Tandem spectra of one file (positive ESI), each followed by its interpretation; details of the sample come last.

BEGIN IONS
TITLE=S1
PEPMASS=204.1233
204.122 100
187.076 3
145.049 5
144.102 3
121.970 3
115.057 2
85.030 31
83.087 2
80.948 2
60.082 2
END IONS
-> Tentative composition C9H18NO4+. This spectrum alone may not be enough to confirm it. Retention time: 0.4 min.

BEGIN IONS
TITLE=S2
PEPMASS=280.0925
280.092 100 C8H20NNaO6P+ precursor
222.011 6
221.018 67 C5H11NaO6P+ (piece *CCOP(=O)([O-])OCC(O)CO)
197.973 5
181.961 5
150.026 8
149.023 7
120.081 3 C8H10N+
114.892 3
104.107 11 C5H14NO+ choline
END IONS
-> Likely Glycero-3-phosphocholine, C[N+](C)(C)CCOP(=O)([O-])OCC(O)CO (C8H20NO6P, [M+Na]+). Likely class: Glycerophospholipids. This ion alone may not settle the call. (p = 0.85). Retention time: 0.4 min.

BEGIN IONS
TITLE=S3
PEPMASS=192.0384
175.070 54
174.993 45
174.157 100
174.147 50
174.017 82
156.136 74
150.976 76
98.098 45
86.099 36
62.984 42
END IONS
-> No confident formula. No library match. Retention time: 0.5 min.

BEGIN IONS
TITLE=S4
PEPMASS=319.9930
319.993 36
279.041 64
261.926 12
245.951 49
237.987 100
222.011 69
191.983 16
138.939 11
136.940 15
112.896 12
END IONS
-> Reads as inorganic or metal-containing ion. (p = 0.80). Retention time: 0.5 min.

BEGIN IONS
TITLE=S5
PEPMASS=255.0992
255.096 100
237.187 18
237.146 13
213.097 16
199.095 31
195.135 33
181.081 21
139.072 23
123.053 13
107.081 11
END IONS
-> No confident formula. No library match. Retention time: 0.5 min.

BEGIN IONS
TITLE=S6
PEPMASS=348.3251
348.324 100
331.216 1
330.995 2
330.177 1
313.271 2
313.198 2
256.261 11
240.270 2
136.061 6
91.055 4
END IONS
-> Tentative composition C23H42NO+. Retention time: 0.5 min.

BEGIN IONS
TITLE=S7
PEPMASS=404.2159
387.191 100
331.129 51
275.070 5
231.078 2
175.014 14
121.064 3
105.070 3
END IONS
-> Neutral losses: NH3 to 387.191. Formula candidates: C21H30N3O5+ (score 0.33, explains 87%). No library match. Retention time: 0.8 min.

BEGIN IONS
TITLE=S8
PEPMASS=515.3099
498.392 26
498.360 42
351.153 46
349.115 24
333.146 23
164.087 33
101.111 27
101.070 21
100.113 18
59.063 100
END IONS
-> Fragments with one fitting formula: 101.070 C4H9N2O+, 100.113 C6H14N+. No confident formula. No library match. Retention time: 1.0 min.

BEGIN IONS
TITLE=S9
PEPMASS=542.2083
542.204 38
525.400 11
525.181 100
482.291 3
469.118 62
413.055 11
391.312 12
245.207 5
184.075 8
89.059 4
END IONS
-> Neutral losses: NH3 to 525.181. No confident formula. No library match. Retention time: 1.0 min.

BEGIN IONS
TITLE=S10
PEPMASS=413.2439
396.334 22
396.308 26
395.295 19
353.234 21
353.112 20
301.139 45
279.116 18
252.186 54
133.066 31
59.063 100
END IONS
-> Tentative composition C24H33N2O4+. Retention time: 1.5 min.

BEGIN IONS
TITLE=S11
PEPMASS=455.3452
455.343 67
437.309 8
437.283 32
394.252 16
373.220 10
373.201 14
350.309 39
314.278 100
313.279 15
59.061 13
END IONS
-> Tentative composition C25H47N2O5+. This ion alone may not settle the call. Retention time: 1.6 min.

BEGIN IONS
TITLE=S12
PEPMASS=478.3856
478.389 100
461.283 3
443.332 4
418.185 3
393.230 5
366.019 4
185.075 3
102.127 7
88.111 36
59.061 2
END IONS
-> Fragments with one fitting formula: 102.127 C6H16N+, 88.111 C5H14N+, 59.061 C2H7N2+. No confident formula. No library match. Retention time: 2.1 min.

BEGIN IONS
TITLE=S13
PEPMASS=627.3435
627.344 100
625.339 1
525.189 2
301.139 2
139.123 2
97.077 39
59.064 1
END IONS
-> Fragments with one fitting formula: 139.123 C8H15N2+, 97.077 C5H9N2+. No confident formula. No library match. Retention time: 2.1 min.

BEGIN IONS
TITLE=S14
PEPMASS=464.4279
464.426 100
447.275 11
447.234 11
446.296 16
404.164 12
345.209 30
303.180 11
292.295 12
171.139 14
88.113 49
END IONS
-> Fragments with one fitting formula: 171.139 C10H19O2+, 88.113 C5H14N+. No confident formula. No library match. Retention time: 2.3 min.

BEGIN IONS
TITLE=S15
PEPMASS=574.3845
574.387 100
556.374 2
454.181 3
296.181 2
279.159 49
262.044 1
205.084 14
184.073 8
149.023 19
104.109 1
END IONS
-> Formula candidates: C32H52N3O6+ (score 0.39, explains 81%). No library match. Retention time: 2.3 min.

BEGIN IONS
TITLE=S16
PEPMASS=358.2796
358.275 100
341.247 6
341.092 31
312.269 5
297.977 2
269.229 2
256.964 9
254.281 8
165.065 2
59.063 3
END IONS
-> Tentative composition C20H40NO2S+. Retention time: 2.3 min.

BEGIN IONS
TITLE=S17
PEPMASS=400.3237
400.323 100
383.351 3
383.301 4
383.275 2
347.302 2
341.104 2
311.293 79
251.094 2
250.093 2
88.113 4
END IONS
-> Formula candidates: C26H42NO2+ (score 0.43, explains 38%). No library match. Retention time: 2.5 min.

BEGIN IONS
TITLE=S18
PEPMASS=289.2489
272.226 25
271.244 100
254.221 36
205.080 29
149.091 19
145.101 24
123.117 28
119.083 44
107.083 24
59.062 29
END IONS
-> Fragments with one fitting formula: 149.091 C5H13N2O3+, 123.117 C9H15+. No confident formula. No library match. Retention time: 2.9 min.

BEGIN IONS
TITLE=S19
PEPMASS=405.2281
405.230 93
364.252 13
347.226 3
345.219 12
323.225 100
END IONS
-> Formula candidates: C24H29N4O2+ (score 0.10, explains 67%). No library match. Retention time: 3.3 min.

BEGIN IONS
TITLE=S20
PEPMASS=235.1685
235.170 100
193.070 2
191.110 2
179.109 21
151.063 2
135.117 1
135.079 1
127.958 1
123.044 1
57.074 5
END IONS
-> Tentative composition C15H23O2+. This scan alone may not settle the call. Retention time: 3.4 min.

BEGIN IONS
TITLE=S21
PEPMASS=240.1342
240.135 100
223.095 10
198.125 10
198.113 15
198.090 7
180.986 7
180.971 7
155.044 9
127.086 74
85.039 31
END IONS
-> Fragments with one fitting formula: 85.039 C3H5N2O+. Formula candidates: C11H18N3O3+ (score 0.11, explains 43%). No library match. Retention time: 3.4 min.

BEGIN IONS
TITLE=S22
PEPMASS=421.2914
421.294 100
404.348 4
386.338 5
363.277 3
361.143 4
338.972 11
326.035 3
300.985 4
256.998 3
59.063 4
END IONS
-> Tentative composition C23H42NaO5+. This ion alone may not settle the call. Retention time: 3.4 min.

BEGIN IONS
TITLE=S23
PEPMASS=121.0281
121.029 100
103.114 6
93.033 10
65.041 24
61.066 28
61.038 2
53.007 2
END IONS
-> The ion is C7H5O2+. Retention time: 3.5 min.

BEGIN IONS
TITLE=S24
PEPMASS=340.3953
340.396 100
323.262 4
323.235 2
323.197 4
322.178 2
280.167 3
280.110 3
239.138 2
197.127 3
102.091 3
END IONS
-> No confident formula. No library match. Retention time: 3.5 min.

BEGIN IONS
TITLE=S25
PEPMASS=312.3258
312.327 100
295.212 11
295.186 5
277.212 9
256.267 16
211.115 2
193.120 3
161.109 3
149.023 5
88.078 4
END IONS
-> Tentative composition C20H42NO+. This spectrum alone may not be enough to confirm it. Retention time: 3.7 min.

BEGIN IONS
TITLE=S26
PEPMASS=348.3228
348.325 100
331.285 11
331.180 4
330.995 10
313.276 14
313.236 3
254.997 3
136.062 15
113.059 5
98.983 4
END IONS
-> Tentative composition C23H42NO+. Retention time: 4.5 min.

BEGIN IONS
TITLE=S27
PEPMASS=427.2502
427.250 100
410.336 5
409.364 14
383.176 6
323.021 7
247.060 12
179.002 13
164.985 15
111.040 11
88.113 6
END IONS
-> Fragments with one fitting formula: 88.113 C5H14N+. No confident formula. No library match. Retention time: 4.6 min.

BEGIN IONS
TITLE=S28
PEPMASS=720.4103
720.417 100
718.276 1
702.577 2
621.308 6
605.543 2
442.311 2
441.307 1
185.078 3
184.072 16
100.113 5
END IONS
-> Fragments with one fitting formula: 100.113 C6H14N+. No confident formula. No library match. Retention time: 4.8 min.

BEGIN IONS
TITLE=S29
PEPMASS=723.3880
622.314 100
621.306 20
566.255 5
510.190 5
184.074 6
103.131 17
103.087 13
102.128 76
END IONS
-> Fragments with one fitting formula: 103.087 C4H11N2O+, 102.128 C6H16N+. No confident formula. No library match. Retention time: 4.8 min.

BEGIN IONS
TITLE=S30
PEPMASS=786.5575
769.498 10
768.552 27 C43H79NO8P+
728.524 100 C40H75NO8P+
727.483 9
645.543 25 C41H73O5+
627.528 10
603.497 6 C38H67O5+
597.486 28 C32H70O7P+
363.289 8 C23H39O3+
184.072 49 C5H15NO4P+
END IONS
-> Tentative composition C43H81NO9P+. (p = 0.64). Retention time: 5.0 min.

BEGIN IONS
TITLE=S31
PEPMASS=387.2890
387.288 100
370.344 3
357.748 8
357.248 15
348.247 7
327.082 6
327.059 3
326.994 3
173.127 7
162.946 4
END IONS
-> No confident formula. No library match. Retention time: 5.0 min.

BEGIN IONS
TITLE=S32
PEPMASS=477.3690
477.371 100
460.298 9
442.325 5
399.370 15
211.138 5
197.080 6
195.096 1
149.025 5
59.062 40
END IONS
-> Tentative composition C28H49N2O4+. This ion alone may not settle the call. Retention time: 5.0 min.

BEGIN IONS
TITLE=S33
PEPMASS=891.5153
891.512 100 C50H77NaO10P+ precursor
831.451 1 C47H69NaO9P+
697.481 1
507.248 10
505.232 13
487.218 1
409.267 2
407.258 2
387.292 1
385.273 1
END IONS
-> Tentative composition C50H77NaO10P+. Retention time: 5.0 min.

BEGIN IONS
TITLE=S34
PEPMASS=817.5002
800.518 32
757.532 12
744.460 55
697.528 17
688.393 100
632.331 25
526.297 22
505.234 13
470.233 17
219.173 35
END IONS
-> The ion is C44H75NaO10P+. This ion alone may not settle the call. Retention time: 5.1 min.

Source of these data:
Organism: Homo sapiens
Study design: Lipidomics of HuH-7_Lok liver cell lines with stable overexpression or shRNA knockdown of NAFLD-associated genes such as PNPLA3, GCKR, PPP1R3B and TM6SF2. All cells were loaded with oleate-BSA before collection. The design compares modified lines with vector or non-targeting controls.
This injection: genotype: PPP1R3B knockdown (shRNA); treatment: BSA-oleate; dose: 200 µM oleate for 24 h; strain: HuH-7_Lok; medium: delipidated serum DMEM; material: HuH-7_Lok liver cell line cells
Project: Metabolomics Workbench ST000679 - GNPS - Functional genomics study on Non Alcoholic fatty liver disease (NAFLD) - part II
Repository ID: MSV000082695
